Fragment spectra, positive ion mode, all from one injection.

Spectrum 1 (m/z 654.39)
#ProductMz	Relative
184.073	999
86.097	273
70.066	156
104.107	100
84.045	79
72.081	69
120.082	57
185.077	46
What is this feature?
Low-mass fragments fit 104.107 C5H14NO+, 86.097 C5H12N+, 84.045 C4H6NO+, 72.081 C4H10N+, 70.066 C4H8N+. RT 6.2 min.

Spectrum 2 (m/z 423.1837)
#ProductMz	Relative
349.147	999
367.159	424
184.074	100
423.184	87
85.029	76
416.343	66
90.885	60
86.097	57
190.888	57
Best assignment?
Low-mass fragments fit 86.097 C5H12N+, 85.029 C4H5O2+. RT 6.1 min.

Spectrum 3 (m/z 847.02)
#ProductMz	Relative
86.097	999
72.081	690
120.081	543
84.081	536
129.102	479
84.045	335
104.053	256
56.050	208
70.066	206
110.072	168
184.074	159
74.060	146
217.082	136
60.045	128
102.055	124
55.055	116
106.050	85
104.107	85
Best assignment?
Low-mass fragments fit 129.102 C6H13N2O+, 120.081 C8H10N+, 110.072 C5H8N3+, 106.050 C3H8NO3+, 104.107 C5H14NO+, 102.055 C4H8NO2+, 86.097 C5H12N+, 84.081 C5H10N+, 84.045 C4H6NO+, 74.060 C3H8NO+, 72.081 C4H10N+, 70.066 C4H8N+, 60.045 C2H6NO+, 56.050 C3H6N+, 55.055 C4H7+. RT 6.2 min.

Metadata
Sample origin: Mus musculus
Acquired on: Q Exactive
Preparation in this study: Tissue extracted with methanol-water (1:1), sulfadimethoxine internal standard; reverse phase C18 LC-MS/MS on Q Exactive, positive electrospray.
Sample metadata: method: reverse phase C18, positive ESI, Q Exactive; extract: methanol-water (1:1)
Title: ABX 3D Mouse Plates 1-16
